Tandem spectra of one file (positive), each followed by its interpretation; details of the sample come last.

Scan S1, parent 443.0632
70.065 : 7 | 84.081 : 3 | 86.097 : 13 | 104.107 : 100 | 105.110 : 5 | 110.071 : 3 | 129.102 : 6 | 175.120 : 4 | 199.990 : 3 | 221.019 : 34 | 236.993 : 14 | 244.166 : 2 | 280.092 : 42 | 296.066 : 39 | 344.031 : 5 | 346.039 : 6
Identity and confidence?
By mass alone: 129.102 C6H13N2O+, 104.107 C5H14NO+, 86.097 C5H12N+, 70.065 C4H8N+. RT = 16 s

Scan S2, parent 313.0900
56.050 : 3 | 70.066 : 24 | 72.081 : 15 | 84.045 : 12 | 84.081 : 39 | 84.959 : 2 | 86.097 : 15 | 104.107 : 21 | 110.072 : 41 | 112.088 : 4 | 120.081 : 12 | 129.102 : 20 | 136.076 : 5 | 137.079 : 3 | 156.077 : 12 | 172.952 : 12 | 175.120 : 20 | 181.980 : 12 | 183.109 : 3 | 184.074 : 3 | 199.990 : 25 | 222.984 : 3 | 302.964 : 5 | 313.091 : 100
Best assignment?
By mass alone: 156.077 C6H10N3O2+, 136.076 C8H10NO+, 129.102 C6H13N2O+, 120.081 C8H10N+, 110.072 C5H8N3+, 104.107 C5H14NO+, 86.097 C5H12N+, 84.081 C5H10N+, 84.045 C4H6NO+, 72.081 C4H10N+, 70.066 C4H8N+, 56.050 C3H6N+. RT = 16 s

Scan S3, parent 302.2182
60.045 : 5 [C2H6NO+] | 70.065 : 52 [C4H8N+] | 72.081 : 24 [C4H10N+] | 74.060 : 6 [C3H8NO+] | 84.045 : 11 [C4H6NO+] | 84.081 : 33 [C5H10N+] | 86.097 : 76 [C5H12N+] | 87.056 : 7 [C3H7N2O+] | 110.071 : 100 [C5H8N3+ (C8H20N2O3 lost)] | 120.081 : 13 [C8H10N+ (C5H18N4O3 lost)] | 129.102 : 28 [C6H13N2O+ (C7H15N3O2 lost)] | 130.065 : 10 [C9H8N+ (C4H20N4O3 lost)] | 130.086 : 16 [C6H12NO2+ (C7H16N4O lost)] | 138.066 : 6 [C6H8N3O+ (C7H20N2O2 lost)] | 156.077 : 11 [C6H10N3O2+ (C7H18N2O lost)] | 156.114 : 17 [C7H14N3O+ (C6H14N2O2 lost)] | 157.097 : 6 [C7H13N2O2+ (C6H15N3O lost)] | 170.060 : 49 | 172.108 : 30 [C7H14N3O2+ (C6H14N2O lost)] | 172.953 : 6 | 185.093 : 6 [C8H13N2O3+ (C5H15N3 lost)] | 187.087 : 9 | 201.124 : 8 [C9H17N2O3+ (C4H11N3 lost)] | 215.140 : 9 [C10H19N2O3+ (C3H9N3 lost)] | 257.140 : 6 | 285.087 : 5 | 285.134 : 7 | 302.219 : 57 [C13H28N5O3+ (precursor)]
Annotation?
Ion formula probably C13H28N5O3+. RT = 26 s

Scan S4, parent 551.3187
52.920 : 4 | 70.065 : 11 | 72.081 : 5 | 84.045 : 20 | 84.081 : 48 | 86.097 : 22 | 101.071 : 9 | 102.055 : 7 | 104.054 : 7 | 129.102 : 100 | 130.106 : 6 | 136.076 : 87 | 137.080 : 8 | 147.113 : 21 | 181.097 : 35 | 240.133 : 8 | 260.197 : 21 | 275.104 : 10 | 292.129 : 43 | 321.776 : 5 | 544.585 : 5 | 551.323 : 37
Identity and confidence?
By mass alone: 147.113 C6H15N2O2+, 136.076 C8H10NO+, 129.102 C6H13N2O+, 102.055 C4H8NO2+, 101.071 C4H9N2O+, 86.097 C5H12N+, 84.081 C5H10N+, 84.045 C4H6NO+, 72.081 C4H10N+, 70.065 C4H8N+. Ranked ion formulas (unconfirmed): C26H43N6O7+ (89% of fragment height). RT = 35 s

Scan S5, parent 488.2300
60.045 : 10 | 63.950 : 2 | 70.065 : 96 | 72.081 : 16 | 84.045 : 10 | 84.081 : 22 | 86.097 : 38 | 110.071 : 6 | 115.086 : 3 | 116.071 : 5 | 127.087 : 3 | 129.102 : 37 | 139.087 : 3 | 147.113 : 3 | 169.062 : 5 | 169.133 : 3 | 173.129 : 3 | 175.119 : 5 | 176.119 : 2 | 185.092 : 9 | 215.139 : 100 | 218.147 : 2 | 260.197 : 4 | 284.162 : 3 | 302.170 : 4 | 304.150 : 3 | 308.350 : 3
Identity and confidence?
By mass alone: 129.102 C6H13N2O+, 110.071 C5H8N3+, 86.097 C5H12N+, 84.081 C5H10N+, 84.045 C4H6NO+, 72.081 C4H10N+, 70.065 C4H8N+, 60.045 C2H6NO+. RT = 36 s

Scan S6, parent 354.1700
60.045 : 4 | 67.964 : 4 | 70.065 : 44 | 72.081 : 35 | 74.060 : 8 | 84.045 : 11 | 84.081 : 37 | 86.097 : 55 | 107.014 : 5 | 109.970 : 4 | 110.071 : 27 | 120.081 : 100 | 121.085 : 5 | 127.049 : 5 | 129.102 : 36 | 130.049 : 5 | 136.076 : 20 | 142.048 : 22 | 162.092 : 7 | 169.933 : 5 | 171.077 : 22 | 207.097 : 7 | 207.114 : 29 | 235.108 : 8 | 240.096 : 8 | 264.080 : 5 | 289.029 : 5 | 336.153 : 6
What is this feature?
By mass alone: 136.076 C8H10NO+, 130.049 C5H8NO3+, 129.102 C6H13N2O+, 120.081 C8H10N+, 110.071 C5H8N3+, 86.097 C5H12N+, 84.081 C5H10N+, 84.045 C4H6NO+, 74.060 C3H8NO+, 72.081 C4H10N+, 70.065 C4H8N+. RT = 44 s

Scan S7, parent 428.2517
51.969 : 5 | 70.066 : 100 [C4H8N+] | 72.081 : 30 [C4H10N+] | 84.045 : 10 [C4H6NO+] | 84.081 : 12 [C5H10N+] | 86.097 : 29 [C5H12N+] | 104.053 : 10 | 129.103 : 13 [C6H13N2O+] | 136.062 : 8 [C5H6N5+] | 136.076 : 14 [C8H10NO+] | 140.171 : 6 | 154.097 : 13 [C7H12N3O+] | 155.082 : 7 [C7H11N2O2+] | 183.150 : 8 [C10H19N2O+] | 229.155 : 55 [C11H21N2O3+ (C8H13N3O3 lost)]
What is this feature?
Ion formula probably C19H34N5O6+. Another ion of the same compound would help confirm this. RT = 75 s

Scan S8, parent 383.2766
63.889 : 5 | 70.066 : 100 [C4H8N+] | 72.081 : 51 [C4H10N+] | 84.045 : 11 [C4H6NO+] | 84.081 : 32 [C5H10N+] | 86.097 : 34 [C5H12N+] | 110.072 : 25 [C5H8N3+] | 112.087 : 8 [C5H10N3+] | 120.081 : 9 [C8H10N+] | 129.102 : 24 [C6H13N2O+] | 130.856 : 6 | 136.076 : 7 [C8H10NO+] | 141.102 : 15 [C7H13N2O+] | 157.109 : 10 [C6H13N4O+] | 168.834 : 6 | 169.097 : 66 [C8H13N2O2+] | 170.060 : 7 [C11H8NO+] | 207.875 : 8 | 223.156 : 13 [C11H19N4O+ (C7H16N2O2 lost)] | 225.171 : 10 [C11H21N4O+ (C7H14N2O2 lost)] | 242.198 : 11 [C11H24N5O+ (C7H11NO2 lost)] | 268.166 : 13 [C13H22N3O3+ (C5H13N3 lost)] | 270.193 : 14 [C12H24N5O2+ (C6H11NO lost)] | 355.281 : 46 [C17H35N6O2+ (CO lost)] | 366.246 : 7 | 383.278 : 11 [C18H35N6O3+ (precursor)]
What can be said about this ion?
Tentatively leucylisoleucylarginine, CCC(C)C(NC(=O)C(N)CC(C)C)C(=O)NC(CCCN=C(N)N)C(=O)O or a related isomer (C18H36N6O4, [M+H-H2O]+). Another ion of the same compound would help confirm this. RT = 90 s

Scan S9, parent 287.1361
53.038 : 5 [C4H5+] | 63.982 : 8 | 65.920 : 7 | 70.066 : 85 [C4H8N+] | 72.081 : 36 [C4H10N+] | 84.045 : 8 [C4H6NO+] | 84.081 : 17 [C5H10N+] | 86.097 : 53 [C5H12N+] | 110.071 : 14 | 129.102 : 11 [C6H13N2O+ (C8H7NaO2 lost)] | 160.976 : 8 | 188.068 : 45 [C9H11NNaO2+ (C5H9NO lost)] | 287.137 : 100 [C14H20N2NaO3+ (precursor)]
Identity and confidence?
Likely formula C14H20N2O3 ([M+Na]+, ion C14H20N2NaO3+). Likely class: Carboxylic acids and derivatives. RT = 95 s.
Candidates for C14H20N2O3 [M+Na]+, with the chance of each: Valylphenylalanine, CC(C)C(N)C(=O)NC(Cc1ccccc1)C(=O)O (0.17); Phenylalanylvaline, CC(C)C(NC(=O)C(N)Cc1ccccc1)C(=O)O (0.09); not listed (0.74)

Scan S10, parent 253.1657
60.045 : 25 [C2H6NO+ (C10H15N3O lost)] | 69.070 : 4 [C5H9+ (C7H12N4O2 lost)] | 70.066 : 68 [C4H8N+ (C8H13N3O2 lost)] | 72.081 : 6 [C4H10N+ (C8H11N3O2 lost)] | 84.081 : 34 [C5H10N+ (C7H11N3O2 lost)] | 86.097 : 38 [C5H12N+ (C7H9N3O2 lost)] | 110.071 : 19 [C5H8N3+ (C7H13NO2 lost)] | 112.087 : 14 [C5H10N3+ (C7H11NO2 lost)] | 114.055 : 4 [C5H8NO2+ (C7H13N3 lost)] | 120.081 : 100 [C8H10N+ (C4H11N3O2 lost)] | 121.084 : 7 | 129.102 : 20 [C6H13N2O+ (C6H8N2O lost)] | 136.076 : 4 [C8H10NO+ (C4H11N3O lost)] | 138.056 : 3 | 138.067 : 20 [C6H8N3O+ (C6H13NO lost)] | 166.086 : 33 [C9H12NO2+ (C3H9N3 lost)] | 170.059 : 13 | 175.119 : 5 [C6H15N4O2+ (C6H6 lost)] | 181.107 : 4 | 192.149 : 4 [C11H18N3+ (CH3NO2 lost)] | 194.117 : 19 [C11H16NO2+ (CH5N3 lost)] | 207.113 : 5 [C11H15N2O2+ (CH6N2 lost)] | 253.166 : 61 [C12H21N4O2+ (precursor)]
Identity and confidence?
Ion formula probably C12H21N4O2+. RT = 143 s

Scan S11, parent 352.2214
56.050 : 1 [C3H6N+] | 60.045 : 1 [C2H6NO+] | 70.066 : 11 [C4H8N+] | 72.081 : 6 [C4H10N+] | 84.045 : 1 [C4H6NO+] | 84.081 : 4 [C5H10N+] | 86.097 : 14 [C5H12N+] | 107.049 : 1 [C7H7O+] | 110.071 : 1 [C5H8N3+] | 120.081 : 7 [C8H10N+] | 129.102 : 2 [C6H13N2O+] | 130.065 : 12 [C9H8N+] | 136.075 : 1 [C8H10NO+] | 144.081 : 1 [C10H10N+] | 159.092 : 5 [C10H11N2+ (C6H20NNaO4 lost)] | 162.055 : 1 [C9H8NO2+ (C7H23N2NaO2 lost)] | 170.060 : 1 [C11H8NO+ (C5H23N2NaO3 lost)] | 202.086 : 1 | 321.142 : 2 | 330.127 : 2 | 335.138 : 1 | 352.221 : 100 [C16H31N3NaO4+ (precursor)]
Best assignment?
Likely formula C16H31N3O4 ([M+Na]+, ion C16H31N3NaO4+). Likely class: Polypeptides. Another ion of the same compound would help confirm this. RT = 194 s

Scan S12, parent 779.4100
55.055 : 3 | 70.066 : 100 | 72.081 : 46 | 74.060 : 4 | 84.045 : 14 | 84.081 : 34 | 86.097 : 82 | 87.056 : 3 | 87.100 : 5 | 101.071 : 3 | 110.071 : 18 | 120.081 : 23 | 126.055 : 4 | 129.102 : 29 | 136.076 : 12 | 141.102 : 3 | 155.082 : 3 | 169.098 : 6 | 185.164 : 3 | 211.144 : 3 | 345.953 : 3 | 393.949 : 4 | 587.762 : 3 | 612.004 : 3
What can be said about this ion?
By mass alone: 169.098 C8H13N2O2+, 136.076 C8H10NO+, 129.102 C6H13N2O+, 120.081 C8H10N+, 110.071 C5H8N3+, 86.097 C5H12N+, 84.081 C5H10N+, 84.045 C4H6NO+, 72.081 C4H10N+, 70.066 C4H8N+. RT = 225 s

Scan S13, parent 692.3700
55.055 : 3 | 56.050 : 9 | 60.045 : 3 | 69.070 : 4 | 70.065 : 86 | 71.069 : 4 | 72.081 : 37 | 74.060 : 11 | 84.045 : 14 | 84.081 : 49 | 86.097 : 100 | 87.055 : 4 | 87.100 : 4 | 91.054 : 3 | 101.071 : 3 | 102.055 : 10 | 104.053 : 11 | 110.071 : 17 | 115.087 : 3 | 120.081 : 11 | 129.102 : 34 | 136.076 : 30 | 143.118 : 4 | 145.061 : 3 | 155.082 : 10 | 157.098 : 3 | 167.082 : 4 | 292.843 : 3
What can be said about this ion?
By mass alone: 155.082 C7H11N2O2+, 136.076 C8H10NO+, 129.102 C6H13N2O+, 120.081 C8H10N+, 110.071 C5H8N3+, 102.055 C4H8NO2+, 86.097 C5H12N+, 84.081 C5H10N+, 84.045 C4H6NO+, 74.060 C3H8NO+, 72.081 C4H10N+, 70.065 C4H8N+, 56.050 C3H6N+. RT = 239 s

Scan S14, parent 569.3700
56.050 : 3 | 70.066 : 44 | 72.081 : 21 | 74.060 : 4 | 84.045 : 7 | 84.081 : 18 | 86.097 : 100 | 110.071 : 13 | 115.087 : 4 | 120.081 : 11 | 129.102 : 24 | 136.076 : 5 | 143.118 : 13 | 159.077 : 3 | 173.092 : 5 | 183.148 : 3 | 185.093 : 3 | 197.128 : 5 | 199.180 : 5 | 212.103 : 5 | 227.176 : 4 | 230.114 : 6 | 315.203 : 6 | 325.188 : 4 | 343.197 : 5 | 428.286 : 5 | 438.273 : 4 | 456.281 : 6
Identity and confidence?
By mass alone: 173.092 C7H13N2O3+, 143.118 C7H15N2O+, 136.076 C8H10NO+, 129.102 C6H13N2O+, 120.081 C8H10N+, 110.071 C5H8N3+, 86.097 C5H12N+, 84.081 C5H10N+, 84.045 C4H6NO+, 72.081 C4H10N+, 70.066 C4H8N+. Ranked ion formulas (unconfirmed): C32H49N4O5+ (90% of fragment height). RT = 240 s

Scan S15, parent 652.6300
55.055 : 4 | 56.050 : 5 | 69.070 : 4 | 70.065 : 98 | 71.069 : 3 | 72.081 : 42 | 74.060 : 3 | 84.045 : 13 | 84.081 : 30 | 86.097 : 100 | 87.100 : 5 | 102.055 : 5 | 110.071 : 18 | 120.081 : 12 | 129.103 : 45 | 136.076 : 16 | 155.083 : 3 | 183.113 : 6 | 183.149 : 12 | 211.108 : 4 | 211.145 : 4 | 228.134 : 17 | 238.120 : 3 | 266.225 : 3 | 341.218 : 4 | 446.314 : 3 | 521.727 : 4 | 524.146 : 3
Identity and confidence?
By mass alone: 136.076 C8H10NO+, 129.103 C6H13N2O+, 120.081 C8H10N+, 110.071 C5H8N3+, 102.055 C4H8NO2+, 86.097 C5H12N+, 84.081 C5H10N+, 84.045 C4H6NO+, 72.081 C4H10N+, 70.065 C4H8N+. RT = 251 s

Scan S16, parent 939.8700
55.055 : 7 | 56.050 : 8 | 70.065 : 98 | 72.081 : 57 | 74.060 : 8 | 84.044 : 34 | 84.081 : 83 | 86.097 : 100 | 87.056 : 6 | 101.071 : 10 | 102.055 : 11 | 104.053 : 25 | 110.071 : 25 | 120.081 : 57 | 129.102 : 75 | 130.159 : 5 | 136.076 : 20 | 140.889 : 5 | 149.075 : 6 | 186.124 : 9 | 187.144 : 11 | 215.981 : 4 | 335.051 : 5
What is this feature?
By mass alone: 136.076 C8H10NO+, 129.102 C6H13N2O+, 120.081 C8H10N+, 110.071 C5H8N3+, 102.055 C4H8NO2+, 101.071 C4H9N2O+, 87.056 C3H7N2O+, 86.097 C5H12N+, 84.081 C5H10N+, 84.044 C4H6NO+, 74.060 C3H8NO+, 72.081 C4H10N+, 70.065 C4H8N+, 56.050 C3H6N+, 55.055 C4H7+. RT = 258 s

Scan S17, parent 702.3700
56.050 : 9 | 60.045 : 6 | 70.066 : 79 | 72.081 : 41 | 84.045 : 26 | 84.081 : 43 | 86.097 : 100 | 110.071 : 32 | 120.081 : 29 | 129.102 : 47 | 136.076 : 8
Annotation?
By mass alone: 136.076 C8H10NO+, 129.102 C6H13N2O+, 120.081 C8H10N+, 110.071 C5H8N3+, 86.097 C5H12N+, 84.081 C5H10N+, 84.045 C4H6NO+, 72.081 C4H10N+, 70.066 C4H8N+, 60.045 C2H6NO+, 56.050 C3H6N+. RT = 263 s

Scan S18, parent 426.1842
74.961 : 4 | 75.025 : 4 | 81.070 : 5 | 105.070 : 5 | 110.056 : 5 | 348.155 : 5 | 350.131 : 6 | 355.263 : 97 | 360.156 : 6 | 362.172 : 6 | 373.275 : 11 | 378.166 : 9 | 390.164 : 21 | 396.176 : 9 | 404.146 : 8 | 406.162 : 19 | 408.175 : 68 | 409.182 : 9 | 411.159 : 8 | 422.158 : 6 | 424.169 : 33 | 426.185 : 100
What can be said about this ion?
Mass differences fit H2O to 408.175, 2 H2O to 390.164. By mass alone: 105.070 C8H9+, 81.070 C6H9+. RT = 297 s

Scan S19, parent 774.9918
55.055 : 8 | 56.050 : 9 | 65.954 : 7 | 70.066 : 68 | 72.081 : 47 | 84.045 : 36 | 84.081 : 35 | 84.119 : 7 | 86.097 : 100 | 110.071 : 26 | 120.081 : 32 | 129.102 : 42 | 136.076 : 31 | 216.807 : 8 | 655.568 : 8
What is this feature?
By mass alone: 136.076 C8H10NO+, 129.102 C6H13N2O+, 120.081 C8H10N+, 110.071 C5H8N3+, 86.097 C5H12N+, 84.081 C5H10N+, 84.045 C4H6NO+, 72.081 C4H10N+, 70.066 C4H8N+, 56.050 C3H6N+, 55.055 C4H7+. RT = 310 s

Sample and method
Species: Mus musculus
MS platform: Q Exactive
Material: stomach
Extract: methanol-water (1:1)
Method: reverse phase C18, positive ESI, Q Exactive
Study: ABX 3D Mouse Plates 1-16
Tags: 3DMouse
